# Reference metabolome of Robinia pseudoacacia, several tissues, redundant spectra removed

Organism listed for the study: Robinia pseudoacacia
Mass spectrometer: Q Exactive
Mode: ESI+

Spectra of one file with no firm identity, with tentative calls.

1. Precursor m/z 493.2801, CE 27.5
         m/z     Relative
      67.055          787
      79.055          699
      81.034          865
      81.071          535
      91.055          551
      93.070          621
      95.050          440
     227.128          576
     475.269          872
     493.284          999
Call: Losses from the precursor: H2O to 475.269. Small ions: 95.050 C6H7O+, 93.070 C7H9+, 91.055 C7H7+, 81.071 C6H9+, 81.034 C5H5O+, 79.055 C6H7+.

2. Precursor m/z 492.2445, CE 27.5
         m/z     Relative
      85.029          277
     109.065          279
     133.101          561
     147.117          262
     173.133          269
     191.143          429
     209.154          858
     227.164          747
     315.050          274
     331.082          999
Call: C22H38NO11+; most likely C22H34O11 as [M+NH4]+. No structure assigned.
Peak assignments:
  85.029: C4H5O2+
  109.065: C7H9O+
  133.101: C10H13+
  147.117: C11H15+
  173.133: C13H17+
  191.143: C13H19O+
  209.154: C13H21O2+
  227.164: C13H23O3+

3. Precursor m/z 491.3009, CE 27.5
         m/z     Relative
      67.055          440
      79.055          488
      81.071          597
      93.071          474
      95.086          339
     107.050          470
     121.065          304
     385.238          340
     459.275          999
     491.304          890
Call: Ion formula probably C28H43O7+.
Peak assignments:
  67.055: C5H7+
  79.055: C6H7+
  81.071: C6H9+
  93.071: C7H9+
  95.086: C7H11+
  107.050: C7H7O+
  121.065: C8H9O+
  385.238: C24H33O4+ (loss of C4H10O3)
  459.275: C27H39O6+ (loss of CH4O)
  491.304: precursor

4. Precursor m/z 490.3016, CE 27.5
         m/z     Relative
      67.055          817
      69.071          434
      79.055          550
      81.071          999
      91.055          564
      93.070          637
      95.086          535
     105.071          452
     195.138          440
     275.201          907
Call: Ion formula probably C24H44NO9+.
Peak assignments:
  67.055: C5H7+
  69.071: C5H9+
  79.055: C6H7+
  81.071: C6H9+
  91.055: C7H7+
  93.070: C7H9+
  95.086: C7H11+
  105.071: C8H9+
  195.138: C12H19O2+

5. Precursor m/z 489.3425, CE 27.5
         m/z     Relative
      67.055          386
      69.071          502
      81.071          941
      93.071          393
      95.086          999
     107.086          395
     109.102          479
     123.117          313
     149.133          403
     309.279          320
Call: C26H49O8+; most likely C26H48O8 as [M+H]+. No structure assigned.
Peak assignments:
  67.055: C5H7+
  69.071: C5H9+
  81.071: C6H9+
  93.071: C7H9+
  95.086: C7H11+
  107.086: C8H11+
  109.102: C8H13+
  123.117: C9H15+
  149.133: C11H17+
  309.279: C20H37O2+ (loss of C6H12O6)

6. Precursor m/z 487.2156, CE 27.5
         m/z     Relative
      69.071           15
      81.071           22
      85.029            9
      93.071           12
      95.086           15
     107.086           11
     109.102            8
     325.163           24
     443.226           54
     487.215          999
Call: Tentative formulas, best first: C21H36NaO11+, score 0.68. If right, neutral C21H36O11, [M+Na]+. If C21H36NaO11+: assigned ions: 443.226 C20H36NaO9+, 325.163 C15H26NaO6+, 109.102 C8H13+, 107.086 C8H11+, 95.086 C7H11+, 93.071 C7H9+, 85.029 C4H5O2+, 81.071 C6H9+, 69.071 C5H9+. Losses from the precursor: CO2 to 443.226, C6H10O5 to 325.163.

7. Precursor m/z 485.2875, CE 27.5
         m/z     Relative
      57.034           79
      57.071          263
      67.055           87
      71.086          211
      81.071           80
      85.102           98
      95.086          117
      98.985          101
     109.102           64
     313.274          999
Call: A weak lead: LPG 16:0, C22H45O9P, [M+H]+.
Peak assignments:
  57.034: C3H5O+
  57.071: C4H9+
  67.055: C5H7+
  71.086: C5H11+
  81.071: C6H9+
  85.102: C6H13+
  95.086: C7H11+
  98.985: H4O4P+
  109.102: C8H13+
  313.274: C19H37O3+ (loss of C3H9O6P)

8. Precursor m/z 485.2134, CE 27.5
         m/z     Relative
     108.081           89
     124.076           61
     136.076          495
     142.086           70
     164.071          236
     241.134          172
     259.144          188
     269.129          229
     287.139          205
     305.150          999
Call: C22H33N2O10+; most likely C22H32N2O10 as [M+H]+. No structure assigned.
Peak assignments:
  108.081: C7H10N+
  124.076: C7H10NO+
  136.076: C8H10NO+
  142.086: C7H12NO2+
  164.071: C9H10NO2+
  241.134: C15H17N2O+
  259.144: C15H19N2O2+
  287.139: C16H19N2O3+ (loss of C6H14O7)
  305.150: C16H21N2O4+ (loss of C6H12O6)

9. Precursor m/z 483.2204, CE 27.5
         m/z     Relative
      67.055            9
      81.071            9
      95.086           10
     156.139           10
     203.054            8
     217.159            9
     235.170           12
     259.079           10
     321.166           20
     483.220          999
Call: Small ions: 156.139 C9H18NO+, 95.086 C7H11+.

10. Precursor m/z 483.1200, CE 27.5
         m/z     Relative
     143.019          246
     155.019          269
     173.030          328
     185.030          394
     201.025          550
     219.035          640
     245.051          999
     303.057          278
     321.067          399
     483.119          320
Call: Losses from the precursor: C6H10O5 to 321.067, C6H12O6 to 303.057.

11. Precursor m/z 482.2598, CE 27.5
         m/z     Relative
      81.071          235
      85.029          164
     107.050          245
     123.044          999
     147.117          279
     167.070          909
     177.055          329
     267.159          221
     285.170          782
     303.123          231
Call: Small ions: 147.117 C11H15+, 123.044 C7H7O2+, 107.050 C7H7O+, 85.029 C4H5O2+, 81.071 C6H9+.

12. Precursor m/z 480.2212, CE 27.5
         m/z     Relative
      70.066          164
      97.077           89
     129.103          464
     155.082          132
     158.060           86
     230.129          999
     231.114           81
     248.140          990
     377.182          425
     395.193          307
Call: Small ions: 155.082 C7H11N2O2+, 129.103 C6H13N2O+, 97.077 C5H9N2+.

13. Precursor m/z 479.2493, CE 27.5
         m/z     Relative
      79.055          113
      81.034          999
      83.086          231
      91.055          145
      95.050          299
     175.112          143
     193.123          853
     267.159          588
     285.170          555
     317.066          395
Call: Small ions: 95.050 C6H7O+, 91.055 C7H7+, 83.086 C6H11+.

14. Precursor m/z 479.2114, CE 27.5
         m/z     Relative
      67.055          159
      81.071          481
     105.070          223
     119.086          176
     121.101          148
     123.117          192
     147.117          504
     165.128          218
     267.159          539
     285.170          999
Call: C21H35O12+; most likely C21H34O12 as [M+H]+. No structure assigned.
Peak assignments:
  67.055: C5H7+
  81.071: C6H9+
  105.070: C8H9+
  119.086: C9H11+
  121.101: C9H13+
  123.117: C9H15+
  147.117: C11H15+
  165.128: C11H17O+
  267.159: C15H23O4+
  285.170: C15H25O5+ (loss of C6H10O7)

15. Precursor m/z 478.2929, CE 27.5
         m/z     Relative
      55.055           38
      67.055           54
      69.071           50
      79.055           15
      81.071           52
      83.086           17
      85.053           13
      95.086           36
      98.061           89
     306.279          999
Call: [M+H]+ of C23H44NO7P; probably GP-NAE 18:2, CCCCCC=CCC=CCCCCCCCC(=O)NCCOP(=O)(O)OCC(O)CO or a near isomer. Likely class: Glycerophospholipids.
Peak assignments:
  67.055: C5H7+
  69.071: C5H9+
  81.071: C6H9+
  98.061: C5H8NO+
  306.279: C20H36NO+ (loss of C3H9O6P)
Candidates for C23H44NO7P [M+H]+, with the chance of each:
  GP-NAE 18:2, CCCCCC=CCC=CCCCCCCCC(=O)NCCOP(=O)(O)OCC(O)CO (74%)
  not listed (26%)

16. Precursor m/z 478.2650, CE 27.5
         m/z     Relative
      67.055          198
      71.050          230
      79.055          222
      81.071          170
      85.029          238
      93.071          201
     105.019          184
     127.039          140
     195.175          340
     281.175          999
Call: C22H40NO10+; most likely C22H36O10 as [M+NH4]+. No structure assigned.
Peak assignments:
  67.055: C5H7+
  71.050: C4H7O+
  79.055: C6H7+
  81.071: C6H9+
  85.029: C4H5O2+
  93.071: C7H9+
  105.019: C3H5O4+
  127.039: C6H7O3+
  195.175: C13H23O+
  281.175: C16H25O4+ (loss of C6H15NO6)

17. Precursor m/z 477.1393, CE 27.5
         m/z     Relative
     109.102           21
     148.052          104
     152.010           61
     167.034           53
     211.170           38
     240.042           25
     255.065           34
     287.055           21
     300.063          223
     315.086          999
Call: [M+H]+ of C23H24O11; probably cirsimarin, COc1cc2oc(-c3ccc(OC4OC(CO)C(O)C(O)C4O)cc3)cc(=O)c2c(O)c1OC or a near isomer. Likely class: Flavonoids.
Peak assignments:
  148.052: C9H8O2+•
  167.034: C8H7O4+
  300.063: C16H12O6+•
  315.086: C17H15O6+ (loss of C6H10O5)

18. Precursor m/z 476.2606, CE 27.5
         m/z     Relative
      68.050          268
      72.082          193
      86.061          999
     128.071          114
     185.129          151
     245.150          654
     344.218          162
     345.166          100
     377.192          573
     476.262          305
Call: Tentative formulas, best first: C21H38N3O9+, score 0.09. Losses from the precursor: C5H8O4 to 344.218. Small ions: 128.071 C6H10NO2+, 86.061 C4H8NO+.

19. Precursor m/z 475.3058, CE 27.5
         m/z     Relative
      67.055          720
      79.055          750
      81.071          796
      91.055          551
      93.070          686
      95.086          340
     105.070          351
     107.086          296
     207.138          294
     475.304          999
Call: Ion formula probably C28H43O6+.
Peak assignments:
  67.055: C5H7+
  79.055: C6H7+
  81.071: C6H9+
  91.055: C7H7+
  93.070: C7H9+
  95.086: C7H11+
  105.070: C8H9+
  107.086: C8H11+
  207.138: C13H19O2+
  475.304: precursor

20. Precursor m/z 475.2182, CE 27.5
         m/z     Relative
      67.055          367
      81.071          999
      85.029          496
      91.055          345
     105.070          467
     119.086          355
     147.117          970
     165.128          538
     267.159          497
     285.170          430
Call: Small ions: 165.128 C11H17O+, 147.117 C11H15+, 119.086 C9H11+, 105.070 C8H9+, 91.055 C7H7+, 85.029 C4H5O2+.

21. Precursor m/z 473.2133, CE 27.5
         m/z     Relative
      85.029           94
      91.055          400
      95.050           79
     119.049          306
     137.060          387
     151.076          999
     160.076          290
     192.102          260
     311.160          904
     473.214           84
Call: Tentative formulas, best first: C21H33N2O10+, score 0.62. If C21H33N2O10+: assigned ions: 311.160 C15H23N2O5+, 192.102 C11H14NO2+, 160.076 C10H10NO+, 151.076 C9H11O2+, 137.060 C8H9O2+, 119.049 C8H7O+, 95.050 C6H7O+, 91.055 C7H7+, 85.029 C4H5O2+. Losses from the precursor: C6H10O5 to 311.160.

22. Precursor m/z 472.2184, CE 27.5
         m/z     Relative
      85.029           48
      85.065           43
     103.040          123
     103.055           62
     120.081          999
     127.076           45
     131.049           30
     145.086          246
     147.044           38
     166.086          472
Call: Tentative formulas, best first: C22H34NO10+, score 0.82; C23H38NO5S2+, score 0.14. If right, neutral C22H30O10, [M+NH4]+. If C22H34NO10+: fragment formulas: 166.086 C9H12NO2+, 145.086 C7H13O3+, 127.076 C7H11O2+, 103.055 C8H7+, 103.040 C4H7O3+, 85.065 C5H9O+, 85.029 C4H5O2+.

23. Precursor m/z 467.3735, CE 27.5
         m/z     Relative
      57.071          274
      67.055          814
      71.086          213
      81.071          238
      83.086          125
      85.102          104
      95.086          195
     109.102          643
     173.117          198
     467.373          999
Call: Ion formula probably C28H51O5+.
Peak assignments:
  57.071: C4H9+
  67.055: C5H7+
  71.086: C5H11+
  81.071: C6H9+
  83.086: C6H11+
  85.102: C6H13+
  95.086: C7H11+
  109.102: C8H13+
  173.117: C9H17O3+
  467.373: precursor

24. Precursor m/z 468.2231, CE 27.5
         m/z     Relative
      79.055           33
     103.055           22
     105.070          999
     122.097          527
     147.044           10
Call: Tentative formulas, best first: C23H34NO9+, score 0.85. If right, neutral C23H30O9, [M+NH4]+. Small ions: 122.097 C8H12N+, 105.070 C8H9+.

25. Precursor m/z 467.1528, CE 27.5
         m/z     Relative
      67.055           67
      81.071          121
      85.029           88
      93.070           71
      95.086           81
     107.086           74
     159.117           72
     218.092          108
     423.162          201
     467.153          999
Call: Small ions: 159.117 C12H15+, 107.086 C8H11+, 95.086 C7H11+, 93.070 C7H9+, 85.029 C4H5O2+.

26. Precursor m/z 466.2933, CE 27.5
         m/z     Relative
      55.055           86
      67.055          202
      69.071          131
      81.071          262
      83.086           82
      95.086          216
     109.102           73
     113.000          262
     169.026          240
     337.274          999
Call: [M+NH4]+ of C22H41O7P; a weak lead is CCCCCC=CCC=CCCCCCCCC(=O)OCC(O)COP(=O)(O)OC or something close to it. Likely class: Glycerophospholipids.
Peak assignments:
  55.055: C4H7+
  67.055: C5H7+
  69.071: C5H9+
  81.071: C6H9+
  83.086: C6H11+
  95.086: C7H11+
  109.102: C8H13+
  113.000: CH6O4P+
  169.026: C4H10O5P+
  337.274: C21H37O3+ (loss of CH8NO4P)
Candidates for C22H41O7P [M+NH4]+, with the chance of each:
  CCCCCC=CCC=CCCCCCCCC(=O)OCC(O)COP(=O)(O)OC (50%)
  CCCCCC=CCC=CCCCCCCCC(=O)OC(CO)COP(=O)(O)OC (in silico) (4%)
  not listed (46%)

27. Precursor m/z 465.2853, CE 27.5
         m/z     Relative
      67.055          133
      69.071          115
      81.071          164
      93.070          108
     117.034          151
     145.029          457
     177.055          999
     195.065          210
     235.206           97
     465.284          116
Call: C26H41O7+; most likely C26H40O7 as [M+H]+. No structure assigned.
Peak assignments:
  67.055: C5H7+
  69.071: C5H9+
  81.071: C6H9+
  93.070: C7H9+
  117.034: C8H5O+
  145.029: C9H5O2+
  177.055: C10H9O3+
  195.065: C10H11O4+
  235.206: C16H27O+
  465.284: precursor

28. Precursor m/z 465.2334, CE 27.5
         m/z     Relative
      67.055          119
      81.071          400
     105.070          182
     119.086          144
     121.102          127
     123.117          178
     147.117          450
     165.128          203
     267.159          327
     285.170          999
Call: C21H37O11+; most likely C21H36O11 as [M+H]+. No structure assigned.
Peak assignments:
  67.055: C5H7+
  81.071: C6H9+
  105.070: C8H9+
  119.086: C9H11+
  121.102: C9H13+
  123.117: C9H15+
  147.117: C11H15+
  165.128: C11H17O+
  267.159: C15H23O4+ (loss of C6H14O7)
  285.170: C15H25O5+ (loss of C6H12O6)

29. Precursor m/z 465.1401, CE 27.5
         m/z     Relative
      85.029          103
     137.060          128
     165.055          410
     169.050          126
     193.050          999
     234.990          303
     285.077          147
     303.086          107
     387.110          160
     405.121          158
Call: Ion formula probably C22H25O11+.
Peak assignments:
  85.029: C4H5O2+
  137.060: C8H9O2+
  165.055: C9H9O3+
  169.050: C8H9O4+
  193.050: C10H9O4+
  285.077: C16H13O5+ (loss of C6H12O6)
  303.086: C16H15O6+ (loss of C6H10O5)
Candidates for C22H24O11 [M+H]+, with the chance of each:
  COc1cc(O)cc2c1C=C(OC1OC(CO)C(O)C(O)C1O)C(c1ccc(O)c(O)c1)O2 (10%)
  COc1cc2c(cc1O)OC1c3ccc(OC4OC(CO)C(O)C(O)C4O)cc3OCC21O (4%)
  not listed (86%)

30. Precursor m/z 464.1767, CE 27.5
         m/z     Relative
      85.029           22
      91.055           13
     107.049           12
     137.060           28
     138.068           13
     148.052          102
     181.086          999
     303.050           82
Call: Ion formula probably C19H30NO12+.
Peak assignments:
  148.052: C9H8O2+•
  181.086: C10H13O3+

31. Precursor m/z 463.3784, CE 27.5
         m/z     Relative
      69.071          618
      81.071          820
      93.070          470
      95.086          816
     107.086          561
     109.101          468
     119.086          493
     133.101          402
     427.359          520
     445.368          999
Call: C29H51O4+; most likely C29H50O4 as [M+H]+. No structure assigned.
Peak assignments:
  69.071: C5H9+
  81.071: C6H9+
  93.070: C7H9+
  95.086: C7H11+
  107.086: C8H11+
  109.101: C8H13+
  119.086: C9H11+
  133.101: C10H13+
  427.359: C29H47O2+ (loss of 2 H2O)
  445.368: C29H49O3+ (loss of H2O)
Candidates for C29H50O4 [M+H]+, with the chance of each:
  CCC(CCC(C)C1CCC2C3COC(=O)C4CC(O)C(O)CC4(C)C3CCC12C)C(C)C (29%)
  not listed (71%)

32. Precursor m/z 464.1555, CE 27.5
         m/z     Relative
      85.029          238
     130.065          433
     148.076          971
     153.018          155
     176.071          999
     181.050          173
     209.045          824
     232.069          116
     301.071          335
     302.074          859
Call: Ion formula probably C22H26NO10+.
Peak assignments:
  85.029: C4H5O2+
  130.065: C9H8N+
  148.076: C9H10NO+
  153.018: C7H5O4+
  176.071: C10H10NO2+
  181.050: C9H9O4+
  209.045: C10H9O5+
  301.071: C16H13O6+ (loss of C6H13NO4)

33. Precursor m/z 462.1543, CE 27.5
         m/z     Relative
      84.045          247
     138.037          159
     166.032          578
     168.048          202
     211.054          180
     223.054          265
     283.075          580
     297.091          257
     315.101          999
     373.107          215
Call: Tentative formulas, best first: C18H28N3O9S+, score 0.52. If right, neutral C18H27N3O9S, [M+H]+. If C18H28N3O9S+: peaks explained: 373.107 C15H21N2O7S+, 315.101 C13H19N2O5S+, 297.091 C13H17N2O4S+, 283.075 C12H15N2O4S+, 168.048 C8H10NOS+, 166.032 C8H8NOS+, 138.037 C7H8NS+, 84.045 C4H6NO+.

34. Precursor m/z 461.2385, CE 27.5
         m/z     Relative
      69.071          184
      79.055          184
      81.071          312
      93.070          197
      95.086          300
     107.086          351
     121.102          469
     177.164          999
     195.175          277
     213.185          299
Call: C22H37O10+; most likely C22H36O10 as [M+H]+. No structure assigned.
Peak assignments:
  69.071: C5H9+
  79.055: C6H7+
  81.071: C6H9+
  93.070: C7H9+
  95.086: C7H11+
  107.086: C8H11+
  121.102: C9H13+
  177.164: C13H21+
  195.175: C13H23O+
  213.185: C13H25O2+
